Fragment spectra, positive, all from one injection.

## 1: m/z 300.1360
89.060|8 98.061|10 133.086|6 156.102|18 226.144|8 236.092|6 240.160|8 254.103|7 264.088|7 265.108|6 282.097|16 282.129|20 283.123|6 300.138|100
Ion formula probably C15H23ClNO3+. Estimated probability 0.69. RT = 2.0 min.
Assigned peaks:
- 300.138 = C15H23ClNO3+ precursor
- 240.160 = C13H22NO3+
- 226.144 = C12H20NO3+
- 156.102 = C8H14NO2+
- 98.061 = C5H8NO+

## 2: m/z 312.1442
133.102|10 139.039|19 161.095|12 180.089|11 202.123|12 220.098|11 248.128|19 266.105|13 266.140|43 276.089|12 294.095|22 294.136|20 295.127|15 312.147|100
Neutral losses: CH2O2 to 266.140, CH2O2 + H2O to 248.128. By mass alone: 139.039 C7H7O3+. RT = 1.9 min

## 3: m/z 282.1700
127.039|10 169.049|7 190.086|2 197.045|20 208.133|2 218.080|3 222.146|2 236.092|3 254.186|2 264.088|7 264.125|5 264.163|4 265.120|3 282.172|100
The ion is C15H24NO4+. RT = 2.4 min

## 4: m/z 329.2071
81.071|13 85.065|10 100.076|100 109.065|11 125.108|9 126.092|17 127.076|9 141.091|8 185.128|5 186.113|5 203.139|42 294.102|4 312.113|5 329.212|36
Ion formula probably C16H29N2O5+. Estimated probability 0.79. RT = 2.5 min.
Assigned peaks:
- 329.212 = C16H29N2O5+ precursor
- 203.139 = C9H19N2O3+
- 186.113 = C9H16NO3+
- 185.128 = C9H17N2O2+
- 141.091 = C8H13O2+
- 127.076 = C7H11O2+
- 126.092 = C7H12NO+
- 125.108 = C7H13N2+
- 109.065 = C7H9O+
- 100.076 = C5H10NO+
- 85.065 = C5H9O+
- 81.071 = C6H9+

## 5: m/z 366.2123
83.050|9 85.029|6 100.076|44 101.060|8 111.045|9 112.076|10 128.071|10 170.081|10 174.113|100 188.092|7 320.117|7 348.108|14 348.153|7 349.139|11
C16H32NO8+; most likely C16H31NO8 as [M+H]+. No structure assigned. Likely class: Organooxygen compounds. Estimated probability 0.88. RT = 2.3 min.
Assigned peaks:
- 188.092 = C8H14NO4+
- 174.113 = C8H16NO3+
- 170.081 = C8H12NO3+
- 128.071 = C6H10NO2+
- 112.076 = C6H10NO+
- 111.045 = C6H7O2+
- 101.060 = C5H9O2+
- 100.076 = C5H10NO+
- 85.029 = C4H5O2+
- 83.050 = C5H7O+

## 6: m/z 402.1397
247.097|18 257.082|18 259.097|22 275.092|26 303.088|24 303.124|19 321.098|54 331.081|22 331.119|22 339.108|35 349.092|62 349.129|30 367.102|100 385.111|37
C17H24NO10+; most likely C17H20O10 as [M+NH4]+. No structure assigned. Estimated probability 0.97. RT = 2.0 min.
Assigned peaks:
- 349.092 = C17H17O8+
- 339.108 = C16H19O8+
- 321.098 = C16H17O7+
- 303.088 = C16H15O6+
- 275.092 = C15H15O5+
- 259.097 = C15H15O4+
- 257.082 = C15H13O4+
- 247.097 = C14H15O4+

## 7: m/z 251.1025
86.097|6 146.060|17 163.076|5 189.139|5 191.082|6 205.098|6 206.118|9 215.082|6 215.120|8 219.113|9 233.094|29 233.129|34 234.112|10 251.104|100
The ion is C12H15N2O4+. Estimated probability 0.98. RT = 2.3 min.
Assigned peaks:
- 251.104 = C12H15N2O4+ precursor
- 215.082 = C12H11N2O2+
- 205.098 = C11H13N2O2+
- 191.082 = C10H11N2O2+
- 163.076 = C10H11O2+
- 146.060 = C9H8NO+

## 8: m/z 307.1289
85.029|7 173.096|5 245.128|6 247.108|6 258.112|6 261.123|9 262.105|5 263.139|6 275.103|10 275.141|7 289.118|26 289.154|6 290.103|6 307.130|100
Ion formula probably C15H19N2O5+. Estimated probability 0.85. RT = 2.4 min.
Assigned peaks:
- 307.130 = C15H19N2O5+ precursor
- 290.103 = C15H16NO5+
- 275.103 = C14H15N2O4+
- 263.139 = C14H19N2O3+
- 247.108 = C13H15N2O3+
- 173.096 = C12H13O+
- 85.029 = C4H5O2+

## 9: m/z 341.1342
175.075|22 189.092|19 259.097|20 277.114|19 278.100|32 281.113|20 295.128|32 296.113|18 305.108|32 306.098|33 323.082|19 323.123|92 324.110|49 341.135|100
The ion is C15H21N2O7+. Estimated probability 0.95. RT = 2.2 min.
Assigned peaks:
- 341.135 = C15H21N2O7+ precursor
- 306.098 = C15H16NO6+
- 296.113 = C14H18NO6+
- 189.092 = C12H13O2+
- 175.075 = C11H11O2+

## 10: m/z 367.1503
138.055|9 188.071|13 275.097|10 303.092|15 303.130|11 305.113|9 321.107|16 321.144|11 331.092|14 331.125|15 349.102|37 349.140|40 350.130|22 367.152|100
Ion formula probably C17H23N2O7+. This ion alone may not settle the call. RT = 2.1 min

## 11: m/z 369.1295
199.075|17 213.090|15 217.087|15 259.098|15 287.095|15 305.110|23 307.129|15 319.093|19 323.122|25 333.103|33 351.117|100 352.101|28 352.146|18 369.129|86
The ion is C16H21N2O8+. A better scan would help confirm this. RT = 1.9 min

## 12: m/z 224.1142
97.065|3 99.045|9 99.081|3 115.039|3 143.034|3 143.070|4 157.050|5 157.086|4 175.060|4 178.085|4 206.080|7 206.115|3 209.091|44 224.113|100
By mass alone: 157.086 C8H13O3+. RT = 1.8 min

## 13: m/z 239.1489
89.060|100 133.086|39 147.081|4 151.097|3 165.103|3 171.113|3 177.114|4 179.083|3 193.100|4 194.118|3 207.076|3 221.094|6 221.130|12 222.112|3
Likely pentaethylene glycol, OCCOCCOCCOCCOCCO (C10H22O6, [M+H]+). Estimated probability 0.76. RT = 2.4 min.
Assigned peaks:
- 89.060 = C4H9O2+
Candidates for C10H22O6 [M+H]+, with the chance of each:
- pentaethylene glycol, OCCOCCOCCOCCOCCO (0.76)
- other (0.24)

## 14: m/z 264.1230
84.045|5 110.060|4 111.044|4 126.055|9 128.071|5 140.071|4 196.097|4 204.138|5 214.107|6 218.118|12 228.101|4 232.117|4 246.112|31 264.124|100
The ion is C14H18NO4+. Estimated probability 1.00. RT = 2.1 min.
Assigned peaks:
- 264.124 = C14H18NO4+ precursor
- 218.118 = C13H16NO2+
- 196.097 = C10H14NO3+
- 140.071 = C7H10NO2+
- 128.071 = C6H10NO2+
- 126.055 = C6H8NO2+
- 111.044 = C6H7O2+
- 110.060 = C6H8NO+
- 84.045 = C4H6NO+

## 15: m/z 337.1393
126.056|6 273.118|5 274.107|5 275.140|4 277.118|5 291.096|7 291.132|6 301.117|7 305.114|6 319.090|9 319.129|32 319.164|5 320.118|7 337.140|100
Ion formula probably C16H21N2O6+. Estimated probability 0.85. RT = 1.9 min.
Assigned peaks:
- 337.140 = C16H21N2O6+ precursor
- 319.129 = C16H19N2O5+
- 305.114 = C15H17N2O5+
- 275.140 = C15H19N2O3+
- 126.056 = C6H8NO2+

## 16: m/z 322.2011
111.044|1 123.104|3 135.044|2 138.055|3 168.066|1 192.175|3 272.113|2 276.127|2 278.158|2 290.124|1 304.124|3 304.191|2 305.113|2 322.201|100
Ion formula probably C18H28NO4+. Estimated probability 0.80. RT = 2.1 min.
Assigned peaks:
- 322.201 = C18H28NO4+ precursor
- 304.191 = C18H26NO3+
- 192.175 = C13H22N+
- 168.066 = C8H10NO3+
- 138.055 = C7H8NO2+
- 135.044 = C8H7O2+
- 111.044 = C6H7O2+

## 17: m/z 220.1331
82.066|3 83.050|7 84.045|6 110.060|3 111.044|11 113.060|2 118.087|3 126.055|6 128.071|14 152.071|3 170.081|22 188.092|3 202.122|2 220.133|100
C13H18NO2+; most likely C13H17NO2 as [M+H]+. No structure assigned. Estimated probability 0.78. RT = 1.8 min.
Assigned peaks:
- 220.133 = C13H18NO2+ precursor
- 202.122 = C13H16NO+
- 152.071 = C8H10NO2+
- 128.071 = C6H10NO2+
- 126.055 = C6H8NO2+
- 118.087 = C5H12NO2+
- 113.060 = C6H9O2+
- 111.044 = C6H7O2+
- 110.060 = C6H8NO+
- 84.045 = C4H6NO+
- 83.050 = C5H7O+
- 82.066 = C5H8N+

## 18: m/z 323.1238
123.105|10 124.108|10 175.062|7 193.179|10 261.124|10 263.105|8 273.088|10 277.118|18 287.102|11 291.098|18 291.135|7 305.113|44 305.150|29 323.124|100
The ion is C15H19N2O6+. RT = 2.4 min

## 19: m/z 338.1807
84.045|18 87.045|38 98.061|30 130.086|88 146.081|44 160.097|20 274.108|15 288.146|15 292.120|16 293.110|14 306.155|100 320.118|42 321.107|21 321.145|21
C14H28NO8+; most likely C14H27NO8 as [M+H]+. No structure assigned. Likely class: Organooxygen compounds. Estimated probability 0.95. RT = 2.1 min.
Assigned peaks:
- 288.146 = C13H22NO6+
- 160.097 = C7H14NO3+
- 146.081 = C6H12NO3+
- 130.086 = C6H12NO2+
- 98.061 = C5H8NO+
- 87.045 = C4H7O2+
- 84.045 = C4H6NO+

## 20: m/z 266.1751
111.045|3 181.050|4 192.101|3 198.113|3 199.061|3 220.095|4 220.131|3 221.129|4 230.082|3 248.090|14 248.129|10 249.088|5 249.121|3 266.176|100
The ion is C15H24NO3+. RT = 2.5 min

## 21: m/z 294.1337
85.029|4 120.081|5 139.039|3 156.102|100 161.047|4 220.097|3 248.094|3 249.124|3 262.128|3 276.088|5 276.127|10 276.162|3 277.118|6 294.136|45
C15H20NO5+; most likely C15H19NO5 as [M+H]+. No structure assigned. Estimated probability 0.84. RT = 2.3 min.
Assigned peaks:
- 294.136 = C15H20NO5+ precursor
- 156.102 = C8H14NO2+
- 120.081 = C8H10N+

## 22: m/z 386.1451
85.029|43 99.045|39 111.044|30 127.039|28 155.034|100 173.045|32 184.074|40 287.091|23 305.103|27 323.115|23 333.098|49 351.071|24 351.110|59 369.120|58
Neutral losses: NH3 to 369.120, H2O + NH3 to 351.110. By mass alone: 155.034 C7H7O4+, 127.039 C6H7O3+, 111.044 C6H7O2+, 99.045 C5H7O2+, 85.029 C4H5O2+. RT = 1.9 min

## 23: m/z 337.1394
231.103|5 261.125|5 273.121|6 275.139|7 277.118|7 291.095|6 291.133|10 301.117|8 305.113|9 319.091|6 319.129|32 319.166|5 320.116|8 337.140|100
Ion formula probably C16H21N2O6+. RT = 2.4 min

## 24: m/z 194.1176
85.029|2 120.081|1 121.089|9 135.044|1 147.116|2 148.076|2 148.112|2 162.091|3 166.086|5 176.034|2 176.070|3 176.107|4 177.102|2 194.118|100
C11H16NO2+; most likely C11H15NO2 as [M+H]+. No structure assigned. Estimated probability 0.86. RT = 1.9 min.
Assigned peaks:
- 194.118 = C11H16NO2+ precursor
- 166.086 = C9H12NO2+
- 162.091 = C10H12NO+
- 148.112 = C10H14N+
- 148.076 = C9H10NO+
- 135.044 = C8H7O2+
- 121.089 = C8H11N+•
- 120.081 = C8H10N+
- 85.029 = C4H5O2+

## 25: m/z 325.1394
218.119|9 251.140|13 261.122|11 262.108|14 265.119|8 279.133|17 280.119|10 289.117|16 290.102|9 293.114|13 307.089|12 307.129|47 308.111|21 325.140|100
The ion is C15H21N2O6+. Estimated probability 0.98. RT = 2.5 min.
Assigned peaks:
- 325.140 = C15H21N2O6+ precursor
- 293.114 = C14H17N2O5+
- 280.119 = C14H18NO5+
- 265.119 = C13H17N2O4+
- 262.108 = C14H16NO4+
- 251.140 = C13H19N2O3+
- 218.119 = C13H16NO2+

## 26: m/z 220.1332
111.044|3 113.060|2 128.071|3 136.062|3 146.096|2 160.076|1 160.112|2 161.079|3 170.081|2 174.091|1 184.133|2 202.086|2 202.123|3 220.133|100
Ion formula probably C13H18NO2+. Estimated probability 0.75. RT = 2.2 min.
Assigned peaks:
- 220.133 = C13H18NO2+ precursor
- 202.123 = C13H16NO+
- 174.091 = C11H12NO+
- 160.112 = C11H14N+
- 160.076 = C10H10NO+
- 146.096 = C10H12N+
- 128.071 = C6H10NO2+
- 113.060 = C6H9O2+
- 111.044 = C6H7O2+

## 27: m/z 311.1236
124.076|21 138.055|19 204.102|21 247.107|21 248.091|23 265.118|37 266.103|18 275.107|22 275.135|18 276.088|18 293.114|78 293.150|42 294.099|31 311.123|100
C14H19N2O6+; most likely C14H18N2O6 as [M+H]+. No structure assigned. Estimated probability 0.75. RT = 2.2 min.
Assigned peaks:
- 311.123 = C14H19N2O6+ precursor
- 294.099 = C14H16NO6+
- 293.114 = C14H17N2O5+
- 276.088 = C14H14NO5+
- 266.103 = C13H16NO5+
- 265.118 = C13H17N2O4+
- 204.102 = C12H14NO2+
- 138.055 = C7H8NO2+
- 124.076 = C7H10NO+

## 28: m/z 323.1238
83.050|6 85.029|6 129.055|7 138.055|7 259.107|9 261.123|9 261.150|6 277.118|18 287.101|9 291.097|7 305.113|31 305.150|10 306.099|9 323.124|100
The ion is C15H19N2O6+. Estimated probability 0.96. RT = 1.9 min.
Assigned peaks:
- 323.124 = C15H19N2O6+ precursor
- 306.099 = C15H16NO6+
- 277.118 = C14H17N2O4+
- 259.107 = C11H17NO6+•
- 138.055 = C7H8NO2+
- 129.055 = C6H9O3+
- 85.029 = C4H5O2+
- 83.050 = C5H7O+

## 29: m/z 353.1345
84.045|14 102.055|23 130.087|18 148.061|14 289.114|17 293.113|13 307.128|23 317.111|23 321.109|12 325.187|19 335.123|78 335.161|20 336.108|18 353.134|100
Ion formula probably C16H21N2O7+. Estimated probability 0.57. RT = 2.3 min.
Assigned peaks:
- 353.134 = C16H21N2O7+ precursor
- 321.109 = C15H17N2O6+
- 293.113 = C14H17N2O5+
- 148.061 = C5H10NO4+
- 130.087 = C6H12NO2+
- 102.055 = C4H8NO2+
- 84.045 = C4H6NO+

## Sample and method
Source given for the study: environmental samples
Acquired on: Q Exactive
Preparation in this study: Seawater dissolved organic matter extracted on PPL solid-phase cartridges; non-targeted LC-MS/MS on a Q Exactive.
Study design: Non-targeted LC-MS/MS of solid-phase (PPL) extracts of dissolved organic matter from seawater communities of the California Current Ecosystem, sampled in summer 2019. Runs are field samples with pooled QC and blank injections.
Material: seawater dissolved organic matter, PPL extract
Extract: PPL solid-phase extraction
Setting: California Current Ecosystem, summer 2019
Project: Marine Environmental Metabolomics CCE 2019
